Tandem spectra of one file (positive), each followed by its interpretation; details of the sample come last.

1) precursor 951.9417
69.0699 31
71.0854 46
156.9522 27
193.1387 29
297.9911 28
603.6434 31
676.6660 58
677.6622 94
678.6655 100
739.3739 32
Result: No confident formula. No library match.

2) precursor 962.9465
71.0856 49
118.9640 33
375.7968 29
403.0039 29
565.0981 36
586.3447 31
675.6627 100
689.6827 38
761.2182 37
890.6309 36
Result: Tentative composition C62H124NO5+.

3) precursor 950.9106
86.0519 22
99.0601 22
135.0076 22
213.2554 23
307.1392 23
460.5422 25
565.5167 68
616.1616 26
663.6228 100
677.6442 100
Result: Ion formula C60H120NO6+; adduct and structure open.

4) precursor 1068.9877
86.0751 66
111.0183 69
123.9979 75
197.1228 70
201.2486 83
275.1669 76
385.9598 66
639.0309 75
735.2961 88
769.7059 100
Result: Tentative composition C69H130NO6+. Some main peaks are unassigned, so the spectrum may be mixed.

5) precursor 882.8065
125.8421 13
369.3496 100 C27H45+
504.4005 12
633.3203 13
Result: Probably CE 34:6, C61H100O2, as [M+NH4]+. (p = 0.75).

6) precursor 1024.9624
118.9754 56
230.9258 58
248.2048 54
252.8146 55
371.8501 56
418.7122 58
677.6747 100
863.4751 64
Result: Tentative composition C67H126NO5+. This ion alone may not settle the call. Some main peaks are unassigned, so the spectrum may be mixed.

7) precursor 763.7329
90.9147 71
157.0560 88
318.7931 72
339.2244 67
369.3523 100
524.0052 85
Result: Tentative composition C53H95O2+. This ion alone may not settle the call. Some main peaks are unassigned, so the spectrum may be mixed.

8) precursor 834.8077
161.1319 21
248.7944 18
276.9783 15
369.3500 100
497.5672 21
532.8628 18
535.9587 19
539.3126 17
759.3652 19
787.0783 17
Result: No confident formula. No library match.

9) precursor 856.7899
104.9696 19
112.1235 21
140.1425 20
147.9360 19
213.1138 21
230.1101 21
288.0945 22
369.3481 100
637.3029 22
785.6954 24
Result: Tentative composition C59H102NO2+.

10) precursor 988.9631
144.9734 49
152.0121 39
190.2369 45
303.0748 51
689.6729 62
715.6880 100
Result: Tentative composition C64H126NO5+.

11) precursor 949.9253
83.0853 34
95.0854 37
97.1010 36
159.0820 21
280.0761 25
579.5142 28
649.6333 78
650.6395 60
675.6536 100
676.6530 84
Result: No confident formula. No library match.

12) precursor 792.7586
59.9076 30
97.8679 27
109.1013 47 C8H13+
117.9049 31
299.2726 43 C22H35+
381.3499 100 C28H45+
Result: Tentative composition C54H98NO2+. (p = 0.71).
Structure candidates for C54H94O2 [M+NH4]+, most likely first: CCCCCCCCC=CCCCCCCCCCCCCCCCC(=O)OC1CCC2(C)C(=CCC3C2CCC2(C)C(C(C)C=CC(C)C(C)C)CCC32)C1 (22%); not listed (78%)

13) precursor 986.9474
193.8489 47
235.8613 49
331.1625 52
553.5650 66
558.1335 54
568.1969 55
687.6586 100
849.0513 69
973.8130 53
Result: Tentative composition C64H124NO5+. This ion alone may not settle the call. Some main peaks are unassigned, so the spectrum may be mixed.

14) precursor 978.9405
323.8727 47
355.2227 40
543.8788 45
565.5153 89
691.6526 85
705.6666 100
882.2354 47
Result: Tentative composition C62H124NO6+.

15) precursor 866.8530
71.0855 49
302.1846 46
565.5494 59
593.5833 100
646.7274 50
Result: Likely formula C55H108O5 ([M+NH4]+, ion C55H112NO5+).

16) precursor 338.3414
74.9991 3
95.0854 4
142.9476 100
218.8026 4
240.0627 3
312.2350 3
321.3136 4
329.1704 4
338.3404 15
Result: Tentative composition C22H44NO+. Some main peaks are unassigned, so the spectrum may be mixed.

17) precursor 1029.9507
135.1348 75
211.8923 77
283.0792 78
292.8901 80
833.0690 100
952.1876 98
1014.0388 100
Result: Ion formula C65H125N2O6+; adduct and structure open. This ion alone may not settle the call. Some main peaks are unassigned, so the spectrum may be mixed.

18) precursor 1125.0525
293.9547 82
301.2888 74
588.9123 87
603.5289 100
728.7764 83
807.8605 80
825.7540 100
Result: Tentative composition C73H138NO6+.

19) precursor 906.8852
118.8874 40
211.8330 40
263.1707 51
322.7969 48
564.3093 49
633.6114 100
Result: Tentative composition C58H116NO5+. Some main peaks are unassigned, so the spectrum may be mixed.

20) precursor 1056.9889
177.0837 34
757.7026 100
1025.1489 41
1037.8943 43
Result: Likely formula C68H126O6 ([M+NH4]+, ion C68H130NO6+). Some main peaks are unassigned, so the spectrum may be mixed.

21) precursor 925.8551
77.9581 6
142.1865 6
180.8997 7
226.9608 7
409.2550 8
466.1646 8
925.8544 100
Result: Ion formula C59H114NaO5+; adduct and structure open. This ion alone may not settle the call.

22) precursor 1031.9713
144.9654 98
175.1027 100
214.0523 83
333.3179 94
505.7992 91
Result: Tentative composition C65H127N2O6+. This ion alone may not settle the call. Some main peaks are unassigned, so the spectrum may be mixed.

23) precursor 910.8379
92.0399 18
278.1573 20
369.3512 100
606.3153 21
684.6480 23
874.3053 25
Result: Tentatively the lipid CE 36:6 (C63H104O2, [M+NH4]+).

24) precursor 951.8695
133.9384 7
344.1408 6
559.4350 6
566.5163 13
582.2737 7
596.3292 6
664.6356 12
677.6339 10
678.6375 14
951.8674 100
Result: Ion formula C61H116NaO5+; adduct and structure open. This ion alone may not settle the call.

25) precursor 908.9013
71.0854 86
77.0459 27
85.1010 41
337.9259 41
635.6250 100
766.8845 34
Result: Tentative composition C58H118NO5+.

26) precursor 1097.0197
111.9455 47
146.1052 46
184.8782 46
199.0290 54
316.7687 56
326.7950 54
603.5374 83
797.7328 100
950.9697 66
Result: Tentative composition C71H134NO6+.

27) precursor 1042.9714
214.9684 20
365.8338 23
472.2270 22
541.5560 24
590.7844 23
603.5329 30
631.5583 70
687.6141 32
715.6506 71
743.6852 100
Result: Ion formula C67H128NO6+; adduct and structure open.

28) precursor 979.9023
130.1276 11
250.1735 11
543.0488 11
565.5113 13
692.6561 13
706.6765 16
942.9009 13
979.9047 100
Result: Ion formula C63H120NaO5+; adduct and structure open. This ion alone may not settle the call.

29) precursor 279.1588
57.0701 20 C4H9+
149.0229 100 C8H5O3+
164.9296 4
Result: Tentatively Dibutyl phthalate, CCCCOC(=O)c1ccccc1C(=O)OCCCC or a related isomer (C16H22O4, [M+H]+). (p = 0.55).
Structure candidates for C16H22O4 [M+H]+, most likely first: Dibutyl phthalate, CCCCOC(=O)c1ccccc1C(=O)OCCCC (55%); Diisobutyl phthalate, CC(C)COC(=O)c1ccccc1C(=O)OCC(C)C (11%); not listed (34%)

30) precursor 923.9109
71.0855 20 C5H11+
85.1011 24 C6H13+
177.8092 20
182.8026 17
366.3480 20
395.1496 21
648.6288 52
649.6357 100
650.6395 76 C42H84NO3+
916.2869 22
Result: Tentative composition C58H119N2O5+. This ion alone may not settle the call. (p = 0.70).

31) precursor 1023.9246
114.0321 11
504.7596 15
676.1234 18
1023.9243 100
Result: Ion formula C65H124NaO6+; adduct and structure open. This ion alone may not settle the call.

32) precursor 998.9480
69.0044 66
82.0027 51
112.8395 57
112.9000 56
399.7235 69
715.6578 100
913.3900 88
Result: Tentative composition C65H124NO5+.

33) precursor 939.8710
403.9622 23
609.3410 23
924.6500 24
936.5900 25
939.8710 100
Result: Ion formula C60H116NaO5+; adduct and structure open. This ion alone may not settle the call.

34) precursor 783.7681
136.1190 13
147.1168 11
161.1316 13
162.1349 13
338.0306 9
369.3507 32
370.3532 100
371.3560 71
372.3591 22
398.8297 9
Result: No confident formula. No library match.

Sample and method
Organism: Homo sapiens
Mass spectrometer: Thermo Q Exactive Orbitrap
Study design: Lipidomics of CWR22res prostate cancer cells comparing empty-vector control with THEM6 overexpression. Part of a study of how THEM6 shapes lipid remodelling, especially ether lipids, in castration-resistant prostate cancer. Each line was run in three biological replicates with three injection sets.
Genotype: empty vector control
Extract: butanol-methanol 1:1
Strain: CWR22res
Material: prostate cancer cells
This injection: condition: CWR22res_EV
Data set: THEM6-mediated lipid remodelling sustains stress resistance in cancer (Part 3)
